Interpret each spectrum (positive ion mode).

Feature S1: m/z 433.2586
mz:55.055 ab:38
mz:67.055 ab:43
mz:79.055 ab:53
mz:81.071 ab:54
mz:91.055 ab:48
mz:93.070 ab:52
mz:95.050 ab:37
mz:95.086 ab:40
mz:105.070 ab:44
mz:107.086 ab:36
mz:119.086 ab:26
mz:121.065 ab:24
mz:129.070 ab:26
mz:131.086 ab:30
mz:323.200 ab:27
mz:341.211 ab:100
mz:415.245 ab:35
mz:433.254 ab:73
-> Small ions: 131.086 C10H11+, 129.070 C10H9+, 121.065 C8H9O+, 119.086 C9H11+, 107.086 C8H11+, 105.070 C8H9+, 95.086 C7H11+, 95.050 C6H7O+, 93.070 C7H9+. Collision energy 27.5.

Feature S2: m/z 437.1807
mz:79.055 ab:11 C6H7+
mz:81.070 ab:7 C6H9+
mz:91.055 ab:12 C7H7+
mz:93.070 ab:7 C7H9+
mz:105.070 ab:25 C8H9+
mz:107.049 ab:7 C7H7O+
mz:107.086 ab:6 C8H11+
mz:118.042 ab:8
mz:123.044 ab:8 C7H7O2+
mz:133.065 ab:22 C9H9O+
mz:137.060 ab:9 C8H9O2+
mz:150.068 ab:14 C9H10O2+•
mz:165.091 ab:13 C10H13O2+
mz:167.070 ab:19 C9H11O3+
mz:181.050 ab:16 C9H9O4+
mz:193.086 ab:56 C11H13O3+
mz:211.097 ab:100 C11H15O4+
mz:225.075 ab:8 C11H13O5+
-> Likely formula C22H28O9 ([M+H]+, ion C22H29O9+). Confidence 0.83. Collision energy 27.5.

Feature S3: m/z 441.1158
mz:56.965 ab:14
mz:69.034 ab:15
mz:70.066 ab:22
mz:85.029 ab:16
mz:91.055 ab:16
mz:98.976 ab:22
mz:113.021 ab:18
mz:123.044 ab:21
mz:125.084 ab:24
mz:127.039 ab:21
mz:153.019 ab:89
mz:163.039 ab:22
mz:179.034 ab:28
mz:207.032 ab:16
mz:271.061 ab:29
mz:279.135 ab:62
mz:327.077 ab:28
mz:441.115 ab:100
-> Small ions: 127.039 C6H7O3+, 123.044 C7H7O2+, 91.055 C7H7+. Collision energy 27.5.

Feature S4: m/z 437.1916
mz:69.034 ab:9 C4H5O+
mz:81.034 ab:3
mz:85.029 ab:9 C4H5O2+
mz:97.029 ab:4 C5H5O2+
mz:123.044 ab:5 C7H7O2+
mz:201.139 ab:4 C13H17N2+
mz:211.123 ab:5 C14H15N2+
mz:213.102 ab:5 C13H13N2O+
mz:214.110 ab:5
mz:227.118 ab:29 C14H15N2O+
mz:228.126 ab:67 C14H16N2O+•
mz:229.133 ab:39 C14H17N2O+
mz:257.128 ab:100 C15H17N2O2+
mz:258.131 ab:4
mz:275.139 ab:61 C15H19N2O3+
mz:276.142 ab:3
mz:419.181 ab:46 C21H27N2O7+
mz:437.192 ab:47 precursor
-> Likely formula C21H28N2O8 ([M+H]+, ion C21H29N2O8+). Confidence 0.87. Collision energy 27.5.

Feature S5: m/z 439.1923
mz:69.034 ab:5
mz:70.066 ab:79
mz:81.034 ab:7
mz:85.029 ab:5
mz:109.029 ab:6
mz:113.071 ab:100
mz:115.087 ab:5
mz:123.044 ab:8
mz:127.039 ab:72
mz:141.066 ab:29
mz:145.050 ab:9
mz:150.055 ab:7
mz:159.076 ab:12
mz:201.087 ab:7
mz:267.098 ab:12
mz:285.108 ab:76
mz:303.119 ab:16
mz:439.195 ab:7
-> Small ions: 159.076 C6H11N2O3+, 145.050 C6H9O4+, 141.066 C6H9N2O2+, 127.039 C6H7O3+, 123.044 C7H7O2+, 115.087 C5H11N2O+, 113.071 C5H9N2O+, 109.029 C6H5O2+. Collision energy 27.5.

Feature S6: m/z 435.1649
mz:91.055 ab:71 C7H7+
mz:105.070 ab:81 C8H9+
mz:115.054 ab:14 C9H7+
mz:117.070 ab:3
mz:133.065 ab:16 C9H9O+
mz:139.039 ab:8 C7H7O3+
mz:141.055 ab:5 C7H9O3+
mz:153.055 ab:7 C8H9O3+
mz:155.086 ab:3
mz:157.065 ab:3
mz:167.086 ab:6 C13H11+
mz:169.049 ab:3
mz:177.055 ab:13 C10H9O3+
mz:195.081 ab:5 C14H11O+
mz:223.075 ab:6 C15H11O2+
mz:255.101 ab:32 C16H15O3+
mz:273.112 ab:100 C16H17O4+
mz:274.116 ab:5
-> Tentatively COc1cc(O)cc(OC2OC(CO)C(O)C(O)C2O)c1C(=O)CCc1ccccc1 or a related isomer (C22H26O9, [M+H]+). Confidence 0.50. Collision energy 27.5.

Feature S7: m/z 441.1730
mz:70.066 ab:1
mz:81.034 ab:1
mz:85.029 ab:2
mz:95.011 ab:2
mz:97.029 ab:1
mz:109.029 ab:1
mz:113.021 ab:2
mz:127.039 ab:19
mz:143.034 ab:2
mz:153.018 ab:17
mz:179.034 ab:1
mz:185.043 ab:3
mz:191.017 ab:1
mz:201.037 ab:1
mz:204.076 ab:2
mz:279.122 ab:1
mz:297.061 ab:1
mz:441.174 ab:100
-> Candidate ion formulas, none certain: C19H30NaO10+, score 0.52. Top candidate: [M+Na]+ of C19H30O10. Assuming C19H30NaO10+: peaks explained: 201.037 C6H10NaO6+, 191.017 C4H8NaO7+, 185.043 C6H10NaO5+, 179.034 C9H7O4+, 153.018 C7H5O4+, 143.034 C6H7O4+, 127.039 C6H7O3+, 113.021 C3H6NaO3+, 109.029 C6H5O2+, 97.029 C5H5O2+, 95.011 C3H4NaO2+, 85.029 C4H5O2+, 81.034 C5H5O+. Collision energy 27.5.

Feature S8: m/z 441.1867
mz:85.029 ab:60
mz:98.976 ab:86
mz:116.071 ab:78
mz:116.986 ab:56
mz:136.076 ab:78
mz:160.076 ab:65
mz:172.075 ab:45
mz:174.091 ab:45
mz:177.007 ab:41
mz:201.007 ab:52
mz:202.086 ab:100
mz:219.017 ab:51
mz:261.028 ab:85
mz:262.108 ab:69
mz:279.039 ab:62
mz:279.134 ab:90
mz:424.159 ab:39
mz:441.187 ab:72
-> Neutral losses: C6H10O5 to 279.134. Small ions: 172.075 C11H10NO+, 136.076 C8H10NO+, 116.071 C5H10NO2+. Collision energy 27.5.

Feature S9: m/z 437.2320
mz:81.070 ab:7 C6H9+
mz:91.055 ab:6 C7H7+
mz:93.070 ab:5 C7H9+
mz:95.086 ab:9 C7H11+
mz:105.070 ab:6 C8H9+
mz:107.086 ab:7 C8H11+
mz:109.102 ab:5 C8H13+
mz:119.086 ab:9 C9H11+
mz:121.101 ab:5 C9H13+
mz:133.101 ab:6 C10H13+
mz:145.101 ab:5 C11H13+
mz:159.117 ab:5 C12H15+
mz:181.049 ab:100 C9H9O4+
mz:189.164 ab:6 C14H21+
mz:201.164 ab:5 C15H21+
mz:203.179 ab:6 C15H23+
mz:209.081 ab:10 C11H13O4+
mz:237.164 ab:5 C18H21+
-> Likely formula C27H32O5 ([M+H]+, ion C27H33O5+). Confidence 0.78. Collision energy 27.5.

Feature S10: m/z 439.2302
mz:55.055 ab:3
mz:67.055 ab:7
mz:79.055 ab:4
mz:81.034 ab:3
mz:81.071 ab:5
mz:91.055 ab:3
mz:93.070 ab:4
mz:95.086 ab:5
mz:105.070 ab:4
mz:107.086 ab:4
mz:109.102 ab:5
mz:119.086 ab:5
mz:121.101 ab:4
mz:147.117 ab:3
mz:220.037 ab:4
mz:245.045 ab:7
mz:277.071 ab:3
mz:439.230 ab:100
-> Small ions: 147.117 C11H15+, 121.101 C9H13+, 119.086 C9H11+, 109.102 C8H13+, 107.086 C8H11+, 105.070 C8H9+, 95.086 C7H11+, 93.070 C7H9+, 91.055 C7H7+. Collision energy 27.5.

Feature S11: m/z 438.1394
mz:69.034 ab:10 C4H5O+
mz:78.035 ab:15 C5H4N+
mz:81.034 ab:17 C5H5O+
mz:85.029 ab:8 C4H5O2+
mz:96.045 ab:6 C5H6NO+
mz:97.029 ab:6 C5H5O2+
mz:99.045 ab:4
mz:106.029 ab:59 C6H4NO+
mz:109.029 ab:12 C6H5O2+
mz:111.044 ab:4
mz:124.039 ab:100 C6H6NO2+
mz:127.039 ab:8 C6H7O3+
mz:139.039 ab:7 C7H7O3+
mz:153.018 ab:15 C7H5O4+
mz:154.050 ab:4 C7H8NO3+
mz:171.065 ab:6 C8H11O4+
mz:250.071 ab:24 C12H12NO5+
mz:268.081 ab:49 C12H14NO6+
-> Likely formula C20H23NO10 ([M+H]+, ion C20H24NO10+). Confidence 0.80. Collision energy 27.5.

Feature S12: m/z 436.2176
mz:69.034 ab:22 C4H5O+
mz:81.034 ab:20 C5H5O+
mz:81.071 ab:14 C6H9+
mz:85.029 ab:33 C4H5O2+
mz:87.008 ab:23 C3H3O3+
mz:93.070 ab:14 C7H9+
mz:97.029 ab:21 C5H5O2+
mz:99.044 ab:14 C5H7O2+
mz:105.019 ab:19 C3H5O4+
mz:127.039 ab:26 C6H7O3+
mz:147.092 ab:28
mz:153.127 ab:36 C10H17O+
mz:159.092 ab:18
mz:191.034 ab:17 C10H7O4+
mz:191.081 ab:100
mz:307.129 ab:17
mz:349.140 ab:35
mz:393.129 ab:23
-> Tentative composition C19H34NO10+. Confidence 0.67. Collision energy 27.5.

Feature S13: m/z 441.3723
mz:67.055 ab:24 C5H7+
mz:69.071 ab:31 C5H9+
mz:81.070 ab:50 C6H9+
mz:93.071 ab:28 C7H9+
mz:95.086 ab:100 C7H11+
mz:105.070 ab:21 C8H9+
mz:107.086 ab:44 C8H11+
mz:109.102 ab:66 C8H13+
mz:119.086 ab:42 C9H11+
mz:121.101 ab:50 C9H13+
mz:123.117 ab:31 C9H15+
mz:133.101 ab:32 C10H13+
mz:135.117 ab:25 C10H15+
mz:137.132 ab:21 C10H17+
mz:159.117 ab:23 C12H15+
mz:405.351 ab:53 C30H45+
mz:423.362 ab:36 C30H47O+
mz:441.373 ab:82 precursor
-> Likely formula C30H48O2 ([M+H]+, ion C30H49O2+). Confidence 0.83. Collision energy 27.5.
Possible structures for C30H48O2 [M+H]+ (probability): allobetulone, CC1(C)CCC23CCC4(C)C(CCC5C6(C)CCC(=O)C(C)(C)C6CCC54C)C2C1OC3, p=0.08; Canophyllal, CC1C(=O)CCC2C1(C)CCC1C2(C)CCC2(C)C3CC(C)(C)CCC3(C=O)CCC12C, p=0.06; none of these, p=0.86

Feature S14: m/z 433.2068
mz:69.034 ab:37 C4H5O+
mz:81.034 ab:40 C5H5O+
mz:81.071 ab:50 C6H9+
mz:85.029 ab:38 C4H5O2+
mz:93.070 ab:71 C7H9+
mz:97.065 ab:35 C6H9O+
mz:105.070 ab:45 C8H9+
mz:107.086 ab:38 C8H11+
mz:121.065 ab:56 C8H9O+
mz:127.039 ab:54 C6H7O3+
mz:147.117 ab:50 C11H15+
mz:175.112 ab:43 C12H15O+
mz:193.123 ab:48 C12H17O2+
mz:211.133 ab:41 C12H19O3+
mz:217.123 ab:100 C14H17O2+
mz:235.133 ab:99 C14H19O3+
mz:253.144 ab:63 C14H21O4+
mz:271.060 ab:94
-> Likely formula C20H32O10 ([M+H]+, ion C20H33O10+). Confidence 0.86. Collision energy 27.5.

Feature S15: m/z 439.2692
mz:55.055 ab:15 C4H7+
mz:67.055 ab:100 C5H7+
mz:79.055 ab:14 C6H7+
mz:81.034 ab:33 C5H5O+
mz:81.071 ab:29 C6H9+
mz:83.086 ab:18 C6H11+
mz:85.029 ab:16 C4H5O2+
mz:91.055 ab:23 C7H7+
mz:93.070 ab:18 C7H9+
mz:95.050 ab:14 C6H7O+
mz:95.086 ab:17 C7H11+
mz:105.070 ab:18 C8H9+
mz:109.102 ab:65 C8H13+
mz:119.086 ab:21 C9H11+
mz:173.118 ab:16 C9H17O3+
mz:193.122 ab:30 C12H17O2+
mz:211.133 ab:35 C12H19O3+
mz:439.273 ab:44 precursor
-> Likely formula C24H38O7 ([M+H]+, ion C24H39O7+). Confidence 0.75. Collision energy 27.5.

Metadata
Species named by the depositors: Carya illinoinensis
Instrument: Q Exactive
Study: Reference metabolome of Carya illinoinensis, several tissues, redundant spectra removed
